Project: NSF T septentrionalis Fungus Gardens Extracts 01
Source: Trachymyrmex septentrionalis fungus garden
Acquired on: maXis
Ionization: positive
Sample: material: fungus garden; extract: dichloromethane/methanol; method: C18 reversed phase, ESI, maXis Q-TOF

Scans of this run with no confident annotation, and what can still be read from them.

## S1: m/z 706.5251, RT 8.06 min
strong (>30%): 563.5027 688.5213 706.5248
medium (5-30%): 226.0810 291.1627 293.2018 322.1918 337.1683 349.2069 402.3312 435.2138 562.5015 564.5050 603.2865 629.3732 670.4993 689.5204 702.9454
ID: Best ion formula, uncertain: C41H72NO8+.

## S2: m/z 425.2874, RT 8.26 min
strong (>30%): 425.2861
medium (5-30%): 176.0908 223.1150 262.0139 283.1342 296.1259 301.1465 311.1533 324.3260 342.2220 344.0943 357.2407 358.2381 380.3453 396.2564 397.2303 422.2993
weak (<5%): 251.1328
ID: Best ion formula, uncertain: C22H42NaO6+. Another ion of the same compound would help confirm this.

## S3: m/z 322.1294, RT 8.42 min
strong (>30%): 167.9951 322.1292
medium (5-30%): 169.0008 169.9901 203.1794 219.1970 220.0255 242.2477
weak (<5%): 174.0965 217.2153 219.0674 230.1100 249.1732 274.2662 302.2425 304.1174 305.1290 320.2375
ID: Ranked ion formulas (unconfirmed): C8H26N3O6P2+ 0.16.

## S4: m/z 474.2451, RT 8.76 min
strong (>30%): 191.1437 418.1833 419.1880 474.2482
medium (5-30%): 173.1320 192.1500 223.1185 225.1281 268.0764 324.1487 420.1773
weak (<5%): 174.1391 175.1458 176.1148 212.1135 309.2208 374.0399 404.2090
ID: Precursor loses C4H8 to 418.1833.

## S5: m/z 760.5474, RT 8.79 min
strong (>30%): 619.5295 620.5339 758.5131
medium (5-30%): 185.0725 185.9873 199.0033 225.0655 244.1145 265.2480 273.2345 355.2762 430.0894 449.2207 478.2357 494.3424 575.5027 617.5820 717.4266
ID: Ion formula C41H79NO9P+; adduct and structure open.

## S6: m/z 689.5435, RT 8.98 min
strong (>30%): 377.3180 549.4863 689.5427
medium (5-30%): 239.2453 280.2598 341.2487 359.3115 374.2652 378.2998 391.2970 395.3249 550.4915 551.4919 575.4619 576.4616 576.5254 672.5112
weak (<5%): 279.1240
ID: Best ion formula, uncertain: C39H74N2NaO6+. Another ion of the same compound would help confirm this.
Assigned peaks: 689.5427 precursor | 575.4619 C34H64NaO5+ | 391.2970 C23H39N2O3+ | 378.2998 C23H40NO3+ | 374.2652 C21H37NNaO3+ | 341.2487 C23H33O2+ | 280.2598 C16H35NNaO+

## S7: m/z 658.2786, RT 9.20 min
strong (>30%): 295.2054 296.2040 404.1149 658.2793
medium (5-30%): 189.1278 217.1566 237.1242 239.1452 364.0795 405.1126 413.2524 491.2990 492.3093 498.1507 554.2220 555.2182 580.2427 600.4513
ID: Ranked ion formulas (unconfirmed): C33H44N3O9S+ 0.10.

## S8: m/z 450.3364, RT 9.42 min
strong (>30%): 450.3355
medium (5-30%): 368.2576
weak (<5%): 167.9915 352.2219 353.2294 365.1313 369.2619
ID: Ranked ion formulas (unconfirmed): C30H44NO2+ 0.27.

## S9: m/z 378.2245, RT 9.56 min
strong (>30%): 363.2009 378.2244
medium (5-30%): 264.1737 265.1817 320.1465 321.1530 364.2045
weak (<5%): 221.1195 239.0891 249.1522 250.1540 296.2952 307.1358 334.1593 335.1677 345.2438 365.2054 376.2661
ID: Ion C25H32NS+, likely [M+H]+ of C25H31NS; structure open.
Assigned peaks: 378.2244 precursor | 363.2009 C24H29NS+• | 321.1530 C21H23NS+• | 320.1465 C21H22NS+ loss of C4H10 | 265.1817 C19H23N+• | 264.1737 C19H22N+ | 239.0891 C16H15S+ | 221.1195 C16H15N+•

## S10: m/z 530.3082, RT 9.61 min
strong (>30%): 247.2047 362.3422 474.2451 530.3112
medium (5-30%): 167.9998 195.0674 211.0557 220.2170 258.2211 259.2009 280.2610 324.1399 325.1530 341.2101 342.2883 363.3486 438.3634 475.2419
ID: Best ion formula, uncertain: C28H45NNaO7+.
Assigned peaks: 530.3112 precursor | 474.2451 C24H37NNaO7+ loss of C4H8 | 362.3422 C24H44NO+ | 341.2101 C22H29O3+ | 325.1530 C16H23NO6+• | 324.1399 C14H23NNaO6+ | 280.2610 C16H35NNaO+ | 258.2211 C18H28N+ | 247.2047 C17H27O+

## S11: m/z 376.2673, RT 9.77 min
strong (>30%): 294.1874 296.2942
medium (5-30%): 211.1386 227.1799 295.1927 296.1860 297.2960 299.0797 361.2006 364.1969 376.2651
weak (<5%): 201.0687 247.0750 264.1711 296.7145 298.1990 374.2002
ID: Ranked ion formulas (unconfirmed): C23H38NOS+ 0.09.

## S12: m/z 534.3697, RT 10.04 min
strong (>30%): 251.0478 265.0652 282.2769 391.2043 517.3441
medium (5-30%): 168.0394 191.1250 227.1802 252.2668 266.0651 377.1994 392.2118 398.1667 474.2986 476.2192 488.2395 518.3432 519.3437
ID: Precursor loses NH3 to 517.3441.

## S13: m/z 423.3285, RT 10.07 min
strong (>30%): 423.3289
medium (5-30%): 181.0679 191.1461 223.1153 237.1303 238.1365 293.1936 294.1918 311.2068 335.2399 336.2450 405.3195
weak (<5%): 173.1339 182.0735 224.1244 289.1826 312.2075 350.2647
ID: Ranked ion formulas (unconfirmed): C26H47O2S+ 0.76. If right, neutral C26H46O2S, [M+H]+. Assuming C26H47O2S+: peaks explained: 405.3195 C26H45OS+, 335.2399 C21H35OS+, 293.1936 C18H29OS+, 237.1303 C14H21OS+, 223.1153 C13H19OS+, 191.1461 C10H23OS+, 181.0679 C10H13OS+.

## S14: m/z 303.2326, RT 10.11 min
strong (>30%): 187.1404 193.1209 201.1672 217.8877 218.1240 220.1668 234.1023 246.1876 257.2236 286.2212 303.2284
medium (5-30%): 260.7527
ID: Best ion formula, uncertain: C20H31O2+. Possibly formed in the source. Much of the strong signal is not assigned to this ion.

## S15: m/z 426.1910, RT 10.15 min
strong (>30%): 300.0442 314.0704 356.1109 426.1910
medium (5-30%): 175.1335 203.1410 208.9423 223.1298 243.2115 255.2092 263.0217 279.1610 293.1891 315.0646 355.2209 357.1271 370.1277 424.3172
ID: Best ion formula, uncertain: C24H28NO6+.

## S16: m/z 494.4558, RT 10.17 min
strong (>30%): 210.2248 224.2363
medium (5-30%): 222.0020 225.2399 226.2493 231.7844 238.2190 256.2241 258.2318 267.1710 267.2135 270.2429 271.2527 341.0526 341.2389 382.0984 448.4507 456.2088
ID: Best ion formula, uncertain: C31H60NO3+. Class: Sphingolipids.
Assigned peaks: 448.4507 C30H58NO+ loss of CH2O2 | 270.2429 C16H32NO2+ | 224.2363 C15H30N+

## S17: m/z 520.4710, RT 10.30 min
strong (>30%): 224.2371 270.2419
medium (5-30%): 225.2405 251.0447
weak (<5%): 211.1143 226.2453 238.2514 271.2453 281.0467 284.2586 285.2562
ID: Ranked ion formulas (unconfirmed): C33H62NO3+ 0.58. If right, neutral C33H61NO3, [M+H]+. Assuming C33H62NO3+: fragments: 270.2419 C16H32NO2+, 224.2371 C15H30N+.

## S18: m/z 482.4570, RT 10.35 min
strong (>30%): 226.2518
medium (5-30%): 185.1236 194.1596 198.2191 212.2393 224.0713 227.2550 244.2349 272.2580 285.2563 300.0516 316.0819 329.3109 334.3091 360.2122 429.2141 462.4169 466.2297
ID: Ion C30H60NO3+, likely [M+H]+ of C30H59NO3; structure open. This scan alone may not settle the call.
Assigned peaks: 272.2580 C16H34NO2+ | 226.2518 C15H32N+
Ranked candidates for C30H59NO3 [M+H]+: CCCCCCCCCCCCCCCC(=O)NC(CCCCCCCCCCCC)C(=O)O (in silico), p=13% | not listed, p=87%

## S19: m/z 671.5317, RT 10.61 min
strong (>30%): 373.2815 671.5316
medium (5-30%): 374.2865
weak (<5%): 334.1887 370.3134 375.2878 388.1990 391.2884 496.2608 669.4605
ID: Best ion formula, uncertain: C39H72N2NaO5+.
Assigned peaks: 671.5316 precursor | 373.2815 C21H38N2NaO2+

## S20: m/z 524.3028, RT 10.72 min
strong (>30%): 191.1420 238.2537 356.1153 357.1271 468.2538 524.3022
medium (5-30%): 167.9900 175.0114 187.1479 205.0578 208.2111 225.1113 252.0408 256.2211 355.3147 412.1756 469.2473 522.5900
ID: Ranked ion formulas (unconfirmed): C28H46NO6S+ 0.68. Assuming C28H46NO6S+: fragments: 356.1153 C16H22NO6S+, 238.2537 C16H32N+, 225.1113 C12H17O4+, 191.1420 C13H19O+, 187.1479 C14H19+.

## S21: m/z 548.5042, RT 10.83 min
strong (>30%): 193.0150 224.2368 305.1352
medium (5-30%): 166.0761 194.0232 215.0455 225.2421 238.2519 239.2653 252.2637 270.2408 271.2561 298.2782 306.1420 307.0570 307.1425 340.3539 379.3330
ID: Best ion formula, uncertain: C35H66NO3+. This scan alone may not settle the call.

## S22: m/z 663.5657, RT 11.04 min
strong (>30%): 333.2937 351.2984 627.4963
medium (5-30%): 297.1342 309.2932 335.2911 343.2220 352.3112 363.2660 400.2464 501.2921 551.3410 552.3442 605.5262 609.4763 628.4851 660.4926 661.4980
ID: Best ion formula, uncertain: C40H75N2O5+.

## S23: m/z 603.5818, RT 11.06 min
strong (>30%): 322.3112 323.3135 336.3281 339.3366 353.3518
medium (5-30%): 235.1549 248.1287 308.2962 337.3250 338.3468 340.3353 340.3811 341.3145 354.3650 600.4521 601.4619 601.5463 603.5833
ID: Best ion formula, uncertain: C39H75N2O2+.

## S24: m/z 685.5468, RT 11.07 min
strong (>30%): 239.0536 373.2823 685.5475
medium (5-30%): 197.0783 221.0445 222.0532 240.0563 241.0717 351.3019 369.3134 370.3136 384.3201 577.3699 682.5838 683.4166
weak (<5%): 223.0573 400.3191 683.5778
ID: Ion formula C40H74N2NaO5+; adduct and structure open. This scan alone may not settle the call.
Assigned peaks: 685.5475 precursor | 373.2823 C21H38N2NaO2+ | 223.0573 C9H12NaO5+ | 221.0445 C11H9O5+ | 197.0783 C8H14NaO4+
Ranked candidates for C40H74N2O5 [M+Na]+: Cepaciamide A, CCCCCCCCCCCCCC(CC(=O)NC1CCCNC1=O)OC(=O)C(O)CCC1CC1CCCCCCCCCCCC, p=13% | CCCCCCCCCCCCCC(CC(=O)NC1CCCNC1=O)OC(=O)C(O)CCCCCCCCC1CC1CCCCCC, p=9% | not listed, p=78%

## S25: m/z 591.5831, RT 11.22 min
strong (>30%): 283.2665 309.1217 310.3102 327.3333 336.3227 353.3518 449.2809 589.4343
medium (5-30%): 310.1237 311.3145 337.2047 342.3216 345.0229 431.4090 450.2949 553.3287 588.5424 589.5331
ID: Best ion formula, uncertain: C38H75N2O2+. Much of the strong signal is not assigned to this ion.
